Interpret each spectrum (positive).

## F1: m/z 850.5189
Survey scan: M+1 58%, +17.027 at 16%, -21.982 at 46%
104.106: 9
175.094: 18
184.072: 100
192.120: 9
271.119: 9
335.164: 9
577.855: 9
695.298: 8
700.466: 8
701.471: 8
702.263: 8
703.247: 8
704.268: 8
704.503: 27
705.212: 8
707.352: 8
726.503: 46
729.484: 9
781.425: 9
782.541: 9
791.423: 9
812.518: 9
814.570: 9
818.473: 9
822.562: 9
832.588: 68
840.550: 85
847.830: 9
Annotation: Best ion formula, uncertain: C46H77NO11P+. Elutes at 2.2 min.

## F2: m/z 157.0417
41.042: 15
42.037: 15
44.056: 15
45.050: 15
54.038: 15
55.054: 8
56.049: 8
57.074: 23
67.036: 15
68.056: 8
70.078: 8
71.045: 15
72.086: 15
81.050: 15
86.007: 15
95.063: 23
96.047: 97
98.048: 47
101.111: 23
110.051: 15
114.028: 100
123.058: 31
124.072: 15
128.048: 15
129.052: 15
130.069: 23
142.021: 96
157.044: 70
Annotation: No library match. Formula: undetermined. Low-mass fragments fit 56.049 C3H6N+, 55.054 C4H7+. Elutes at 2.2 min.

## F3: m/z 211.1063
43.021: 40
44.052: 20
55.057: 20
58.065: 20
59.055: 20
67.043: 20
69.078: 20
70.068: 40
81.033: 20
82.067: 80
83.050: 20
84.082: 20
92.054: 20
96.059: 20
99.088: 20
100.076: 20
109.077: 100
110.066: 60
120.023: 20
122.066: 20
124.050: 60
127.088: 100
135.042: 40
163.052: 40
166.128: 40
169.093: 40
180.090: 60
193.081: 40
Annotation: Best ion formula, uncertain: C10H15N2O3+. Elutes at 2.2 min.

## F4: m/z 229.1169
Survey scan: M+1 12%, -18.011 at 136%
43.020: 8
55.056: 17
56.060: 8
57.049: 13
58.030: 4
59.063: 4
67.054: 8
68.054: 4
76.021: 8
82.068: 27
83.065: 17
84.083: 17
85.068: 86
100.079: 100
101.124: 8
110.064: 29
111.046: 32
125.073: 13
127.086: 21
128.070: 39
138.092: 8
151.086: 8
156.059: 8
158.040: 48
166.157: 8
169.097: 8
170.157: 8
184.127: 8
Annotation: Best ion formula, uncertain: C10H17N2O4+. This spectrum alone may not be enough to confirm it. Much of the strong signal is not assigned to this ion. Elutes at 2.2 min.

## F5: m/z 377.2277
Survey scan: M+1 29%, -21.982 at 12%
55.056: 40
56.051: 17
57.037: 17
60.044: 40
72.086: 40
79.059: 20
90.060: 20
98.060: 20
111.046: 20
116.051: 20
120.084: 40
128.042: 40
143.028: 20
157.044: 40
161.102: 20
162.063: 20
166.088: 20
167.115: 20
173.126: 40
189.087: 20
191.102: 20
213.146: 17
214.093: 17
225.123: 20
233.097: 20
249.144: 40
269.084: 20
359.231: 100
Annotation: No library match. Formula: undetermined. Low-mass fragments fit 116.051 C8H6N+, 60.044 C2H6NO+, 56.051 C3H6N+. Elutes at 2.2 min.

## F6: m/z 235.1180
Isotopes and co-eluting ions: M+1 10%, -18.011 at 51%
70.070: 22
82.057: 17
83.064: 6
110.075: 100
162.105: 6 = C9H12N3+
166.063: 6 = C7H8N3O2+
207.125: 8 = C10H15N4O+
217.120: 6
235.120: 24 = C11H15N4O2+ precursor
Annotation: Best ion formula, uncertain: C11H15N4O2+. This spectrum alone may not be enough to confirm it. Elutes at 2.3 min.
Candidates for C11H14N4O2 [M+H]+, with the chance of each: Cyclo(his-pro), O=C1C(Cc2cnc[nH]2)N=C(O)C2CCCN12, p=39%; other, p=61%

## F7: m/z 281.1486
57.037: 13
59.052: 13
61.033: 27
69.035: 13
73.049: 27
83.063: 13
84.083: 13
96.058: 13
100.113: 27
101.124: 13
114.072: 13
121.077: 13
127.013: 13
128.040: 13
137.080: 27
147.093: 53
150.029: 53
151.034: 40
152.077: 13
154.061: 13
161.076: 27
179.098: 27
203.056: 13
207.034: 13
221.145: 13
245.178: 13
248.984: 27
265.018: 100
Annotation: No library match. Formula: undetermined. Low-mass fragments fit 100.113 C6H14N+, 84.083 C5H10N+, 69.035 C4H5O+. Elutes at 2.3 min.

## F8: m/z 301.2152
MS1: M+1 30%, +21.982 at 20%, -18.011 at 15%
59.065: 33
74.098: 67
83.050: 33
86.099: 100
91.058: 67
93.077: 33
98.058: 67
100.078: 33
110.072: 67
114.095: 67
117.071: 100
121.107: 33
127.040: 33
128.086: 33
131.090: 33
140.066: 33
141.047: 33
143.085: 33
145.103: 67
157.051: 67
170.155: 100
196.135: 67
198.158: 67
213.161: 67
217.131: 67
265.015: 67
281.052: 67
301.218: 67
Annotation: Best ion formula, uncertain: C20H29O2+. Much of the strong signal is not assigned to this ion. Elutes at 2.3 min.

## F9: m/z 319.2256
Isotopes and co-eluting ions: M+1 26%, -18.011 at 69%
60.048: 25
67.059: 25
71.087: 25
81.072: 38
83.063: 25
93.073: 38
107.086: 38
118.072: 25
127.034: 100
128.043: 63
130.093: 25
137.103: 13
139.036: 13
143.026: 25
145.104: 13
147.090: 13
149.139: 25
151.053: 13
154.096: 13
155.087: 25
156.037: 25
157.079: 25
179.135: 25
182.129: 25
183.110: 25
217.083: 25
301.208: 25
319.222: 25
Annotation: Best ion formula, uncertain: C20H31O3+. This spectrum alone may not be enough to confirm it. Much of the strong signal is not assigned to this ion. Elutes at 2.3 min.

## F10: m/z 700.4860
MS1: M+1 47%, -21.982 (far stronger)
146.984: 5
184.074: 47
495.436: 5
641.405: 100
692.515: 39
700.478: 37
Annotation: Best ion formula, uncertain: C38H71NO8P+. This scan alone may not settle the call. Elutes at 2.3 min.

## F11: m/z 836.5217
124.999: 8
184.076: 100
619.194: 8
641.416: 16 = C37H63KO4P+
695.481: 8
700.467: 39
777.424: 8
800.510: 8
818.498: 16
Annotation: Best ion formula, uncertain: C44H80KNO9P+. Another ion of the same compound would help confirm this. Elutes at 2.3 min.

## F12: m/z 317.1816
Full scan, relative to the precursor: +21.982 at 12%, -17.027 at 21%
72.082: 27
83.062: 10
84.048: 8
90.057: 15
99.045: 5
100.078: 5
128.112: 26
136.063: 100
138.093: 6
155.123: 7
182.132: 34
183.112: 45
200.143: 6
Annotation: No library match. Formula: undetermined. Low-mass fragments fit 100.078 C5H10NO+, 83.062 C4H7N2+, 72.082 C4H10N+. Elutes at 2.3 min.

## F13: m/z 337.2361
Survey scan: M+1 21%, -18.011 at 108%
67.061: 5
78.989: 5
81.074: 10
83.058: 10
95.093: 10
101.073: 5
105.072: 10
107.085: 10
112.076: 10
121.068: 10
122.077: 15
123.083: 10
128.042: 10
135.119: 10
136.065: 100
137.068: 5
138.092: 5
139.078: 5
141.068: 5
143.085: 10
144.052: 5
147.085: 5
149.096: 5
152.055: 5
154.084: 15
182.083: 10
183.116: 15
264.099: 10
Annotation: Best ion formula, uncertain: C20H33O4+. This spectrum alone may not be enough to confirm it. Much of the strong signal is not assigned to this ion. Elutes at 2.3 min.

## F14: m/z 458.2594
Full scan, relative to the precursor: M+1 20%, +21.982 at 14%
70.069: 50
113.073: 6 = C5H9N2O+
131.084: 7 = C5H11N2O2+
136.062: 4
159.079: 7 = C6H11N2O3+
183.148: 63
203.140: 28 = C9H19N2O3+
210.125: 6 = C10H16N3O2+
211.147: 100 = C11H19N2O2+
227.141: 4 = C11H19N2O3+
230.248: 8
238.114: 18 = C6H16N5O5+
256.126: 11 = C6H18N5O6+
300.190: 79 = C9H26N5O6+
341.214: 8
351.199: 4
440.254: 6 = C20H34N5O6+
Annotation: C20H36N5O7+; most likely C20H35N5O7 as [M+H]+. No structure assigned. Class: Polypeptides. Elutes at 2.3 min.

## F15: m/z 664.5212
184.074: 100 = C5H15NO4P+
591.225: 16
Annotation: Probably LPC 28:0, C36H74NO7P, as [M+H]+. Elutes at 2.3 min.

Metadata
Organism or sample type: Haliotis discus hannai
Instrument: ABI Sciex 5600 TripleTOF
Material: hepatopancreas
Acclimation: 30 °C for 62 days
Treatment: 31 °C acute heat for 3 hours
Method: positive ion mode, HILIC
Sample: chromatography: HILIC; Acquity UPLC BEH Amide (100 x 2.1mm, 1.7µm); heat exposure: group H exposure to 31°C for 3hours
Title: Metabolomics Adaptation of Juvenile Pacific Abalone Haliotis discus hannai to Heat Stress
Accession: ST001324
